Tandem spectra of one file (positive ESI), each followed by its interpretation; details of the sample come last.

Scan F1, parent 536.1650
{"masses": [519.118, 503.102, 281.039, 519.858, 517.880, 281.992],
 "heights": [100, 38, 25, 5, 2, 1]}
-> Likely siloxane background ion. This scan alone may not settle the call. Retention 274 s.

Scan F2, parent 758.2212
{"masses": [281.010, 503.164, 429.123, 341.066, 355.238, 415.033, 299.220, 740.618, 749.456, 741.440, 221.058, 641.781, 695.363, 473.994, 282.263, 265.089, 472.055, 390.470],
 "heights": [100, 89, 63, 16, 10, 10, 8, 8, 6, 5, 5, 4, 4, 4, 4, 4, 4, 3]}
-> Likely siloxane background ion. This scan alone may not settle the call. Retention 285 s.

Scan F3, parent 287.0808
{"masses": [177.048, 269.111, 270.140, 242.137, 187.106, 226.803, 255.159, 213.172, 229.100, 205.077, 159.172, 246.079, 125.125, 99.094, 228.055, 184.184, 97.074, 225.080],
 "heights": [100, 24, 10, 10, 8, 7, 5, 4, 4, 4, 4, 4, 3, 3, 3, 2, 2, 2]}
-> Composition C9H21O6P2+; not identified further. This scan alone may not settle the call. Some main peaks are unassigned, so the spectrum may be mixed. Retention 294 s.

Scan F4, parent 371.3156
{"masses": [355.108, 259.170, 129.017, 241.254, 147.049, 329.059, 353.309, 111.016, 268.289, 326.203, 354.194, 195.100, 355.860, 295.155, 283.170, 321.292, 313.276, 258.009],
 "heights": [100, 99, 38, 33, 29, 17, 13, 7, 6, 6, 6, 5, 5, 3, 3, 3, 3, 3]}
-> Tentative composition C22H43O4+. Some main peaks are unassigned, so the spectrum may be mixed. Retention 298 s.

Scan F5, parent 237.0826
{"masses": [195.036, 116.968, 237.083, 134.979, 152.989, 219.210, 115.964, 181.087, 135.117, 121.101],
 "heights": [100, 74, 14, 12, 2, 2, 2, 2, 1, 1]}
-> Probably not a sample metabolite as such: calcium adduct ion, CaC8H21O3S+. Retention 306 s.

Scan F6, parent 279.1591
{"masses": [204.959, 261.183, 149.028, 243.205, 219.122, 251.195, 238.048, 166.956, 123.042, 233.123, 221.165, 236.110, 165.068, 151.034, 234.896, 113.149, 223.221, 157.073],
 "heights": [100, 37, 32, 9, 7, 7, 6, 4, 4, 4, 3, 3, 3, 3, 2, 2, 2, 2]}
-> Composition C16H23O4+; not identified further. This scan alone may not settle the call. Some main peaks are unassigned, so the spectrum may be mixed. Retention 310 s.

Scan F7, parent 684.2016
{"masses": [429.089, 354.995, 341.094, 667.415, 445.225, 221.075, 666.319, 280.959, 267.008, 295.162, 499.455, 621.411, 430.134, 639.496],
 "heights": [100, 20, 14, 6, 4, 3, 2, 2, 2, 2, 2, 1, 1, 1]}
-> Likely siloxane background ion. This scan alone may not settle the call. Retention 313 s.

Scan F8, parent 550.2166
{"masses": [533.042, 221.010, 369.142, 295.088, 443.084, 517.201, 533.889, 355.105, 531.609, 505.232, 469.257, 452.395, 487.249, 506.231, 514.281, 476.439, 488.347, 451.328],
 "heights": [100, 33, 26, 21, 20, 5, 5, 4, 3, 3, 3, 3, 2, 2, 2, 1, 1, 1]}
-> Likely siloxane background ion. This scan alone may not settle the call. Retention 314 s.

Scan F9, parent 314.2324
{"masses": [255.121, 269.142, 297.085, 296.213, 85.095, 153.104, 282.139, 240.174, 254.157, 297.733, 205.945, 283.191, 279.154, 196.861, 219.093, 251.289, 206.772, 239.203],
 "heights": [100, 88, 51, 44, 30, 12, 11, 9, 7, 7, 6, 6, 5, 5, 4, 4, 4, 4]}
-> Composition C17H32NO4+; not identified further. This scan alone may not settle the call. Some main peaks are unassigned, so the spectrum may be mixed. Retention 317 s.

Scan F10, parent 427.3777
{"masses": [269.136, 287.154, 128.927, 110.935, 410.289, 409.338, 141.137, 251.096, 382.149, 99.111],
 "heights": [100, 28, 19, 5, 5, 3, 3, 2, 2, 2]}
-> Composition C26H51O4+; not identified further. This scan alone may not settle the call. Some main peaks are unassigned, so the spectrum may be mixed. Retention 319 s.

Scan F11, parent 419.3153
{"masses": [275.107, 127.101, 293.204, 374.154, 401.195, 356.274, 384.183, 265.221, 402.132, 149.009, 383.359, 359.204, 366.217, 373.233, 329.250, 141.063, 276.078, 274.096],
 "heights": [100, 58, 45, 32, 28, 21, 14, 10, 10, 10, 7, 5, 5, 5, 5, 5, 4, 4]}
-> Tentative composition C26H43O4+. This scan alone may not settle the call. Some main peaks are unassigned, so the spectrum may be mixed. Retention 323 s.

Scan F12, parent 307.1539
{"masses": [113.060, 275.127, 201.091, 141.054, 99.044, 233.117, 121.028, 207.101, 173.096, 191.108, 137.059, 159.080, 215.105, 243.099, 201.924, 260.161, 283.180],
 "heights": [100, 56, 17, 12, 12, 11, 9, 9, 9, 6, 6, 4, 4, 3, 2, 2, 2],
 "ann": ["C6H9O2+", "C16H19O4+ loss of CH4O", "C13H13O2+", "C7H9O3+", "C5H7O2+", "C14H17O3+ loss of C3H6O2", "C7H5O2+", "C12H15O3+", "C12H13O+", "", "C8H9O2+", "C11H11O+", "", "", "", "", ""]}
-> Tentative composition C17H23O5+. Retention 324 s.

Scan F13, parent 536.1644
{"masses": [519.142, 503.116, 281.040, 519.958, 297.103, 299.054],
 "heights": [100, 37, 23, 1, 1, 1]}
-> Likely siloxane background ion. This scan alone may not settle the call. Retention 337 s.

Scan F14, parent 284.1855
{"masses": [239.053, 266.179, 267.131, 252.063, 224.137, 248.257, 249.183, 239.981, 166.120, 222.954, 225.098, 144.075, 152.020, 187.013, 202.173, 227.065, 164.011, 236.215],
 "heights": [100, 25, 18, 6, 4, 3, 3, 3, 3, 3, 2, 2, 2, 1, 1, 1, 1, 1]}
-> Tentative composition C15H26NO4+. This scan alone may not settle the call. Some main peaks are unassigned, so the spectrum may be mixed. Retention 353 s.

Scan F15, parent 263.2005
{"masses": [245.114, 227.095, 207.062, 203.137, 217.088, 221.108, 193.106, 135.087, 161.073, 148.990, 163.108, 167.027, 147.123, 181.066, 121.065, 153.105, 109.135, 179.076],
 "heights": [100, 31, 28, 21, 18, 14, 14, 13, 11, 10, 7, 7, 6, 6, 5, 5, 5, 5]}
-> Composition C17H27O2+; not identified further. This scan alone may not settle the call. Some main peaks are unassigned, so the spectrum may be mixed. Retention 355 s.

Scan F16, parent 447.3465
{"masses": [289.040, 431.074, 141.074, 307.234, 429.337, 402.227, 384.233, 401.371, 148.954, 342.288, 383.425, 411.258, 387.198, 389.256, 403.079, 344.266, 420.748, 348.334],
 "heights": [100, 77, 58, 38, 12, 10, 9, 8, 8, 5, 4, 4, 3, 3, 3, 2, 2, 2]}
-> Tentative composition C28H47O4+. Some main peaks are unassigned, so the spectrum may be mixed. Retention 358 s.

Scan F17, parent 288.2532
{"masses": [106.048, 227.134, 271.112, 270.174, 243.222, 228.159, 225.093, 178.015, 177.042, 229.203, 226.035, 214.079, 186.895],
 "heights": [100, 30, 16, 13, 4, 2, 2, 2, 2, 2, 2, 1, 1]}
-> Tentative composition C16H34NO3+. Some main peaks are unassigned, so the spectrum may be mixed. Retention 361 s.

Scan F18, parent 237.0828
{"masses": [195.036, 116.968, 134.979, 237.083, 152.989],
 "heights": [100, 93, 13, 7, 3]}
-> Probably not a sample metabolite as such: calcium adduct ion, CaC8H21O3S+. Retention 363 s.

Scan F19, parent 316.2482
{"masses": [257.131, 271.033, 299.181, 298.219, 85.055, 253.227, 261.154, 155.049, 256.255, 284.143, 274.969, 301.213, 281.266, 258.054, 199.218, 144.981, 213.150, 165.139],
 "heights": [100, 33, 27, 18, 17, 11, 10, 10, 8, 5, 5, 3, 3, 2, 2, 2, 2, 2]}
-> Tentative composition C17H34NO4+. This scan alone may not settle the call. Some main peaks are unassigned, so the spectrum may be mixed. Retention 368 s.

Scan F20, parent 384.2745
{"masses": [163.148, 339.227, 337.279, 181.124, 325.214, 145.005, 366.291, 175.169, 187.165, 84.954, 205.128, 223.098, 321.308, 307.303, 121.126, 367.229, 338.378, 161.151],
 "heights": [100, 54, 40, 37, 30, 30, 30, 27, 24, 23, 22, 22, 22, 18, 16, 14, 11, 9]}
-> Tentative composition C21H38NO5+. Retention 375 s.

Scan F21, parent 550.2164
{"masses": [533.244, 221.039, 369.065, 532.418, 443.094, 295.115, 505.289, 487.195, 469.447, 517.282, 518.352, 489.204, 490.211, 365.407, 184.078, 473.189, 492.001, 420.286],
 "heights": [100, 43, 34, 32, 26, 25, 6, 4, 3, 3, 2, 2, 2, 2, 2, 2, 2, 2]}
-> Likely siloxane background ion. This scan alone may not settle the call. Retention 376 s.

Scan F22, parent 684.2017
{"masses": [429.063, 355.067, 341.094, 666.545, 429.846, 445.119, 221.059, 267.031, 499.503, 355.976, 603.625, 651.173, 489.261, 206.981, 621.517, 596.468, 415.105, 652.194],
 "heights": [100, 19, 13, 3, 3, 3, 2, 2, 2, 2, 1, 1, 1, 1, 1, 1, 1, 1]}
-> Likely siloxane background ion. This scan alone may not settle the call. Retention 380 s.

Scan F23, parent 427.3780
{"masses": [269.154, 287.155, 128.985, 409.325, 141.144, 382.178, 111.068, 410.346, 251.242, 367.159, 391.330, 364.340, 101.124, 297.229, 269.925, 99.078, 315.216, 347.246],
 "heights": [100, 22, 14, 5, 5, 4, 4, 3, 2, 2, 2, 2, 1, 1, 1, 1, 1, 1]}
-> Composition C26H51O4+; not identified further. This scan alone may not settle the call. Some main peaks are unassigned, so the spectrum may be mixed. Retention 384 s.

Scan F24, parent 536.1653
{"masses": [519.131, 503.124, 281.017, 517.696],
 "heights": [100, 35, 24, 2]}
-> Likely siloxane background ion. This scan alone may not settle the call. Retention 401 s.

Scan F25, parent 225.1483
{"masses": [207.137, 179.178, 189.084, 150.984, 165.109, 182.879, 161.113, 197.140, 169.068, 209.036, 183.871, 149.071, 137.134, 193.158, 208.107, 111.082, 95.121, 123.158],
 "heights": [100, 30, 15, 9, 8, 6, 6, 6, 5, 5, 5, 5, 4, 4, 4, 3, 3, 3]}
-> Tentative composition C13H21O3+. Retention 414 s.

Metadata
Organism: Mus musculus
Mass spectrometer: LTQ Orbitrap Velos Pro
Sample: material: lung; method: lipidomics LC-MS/MS positive mode, LTQ Orbitrap Velos Pro; time: 4 days
Study: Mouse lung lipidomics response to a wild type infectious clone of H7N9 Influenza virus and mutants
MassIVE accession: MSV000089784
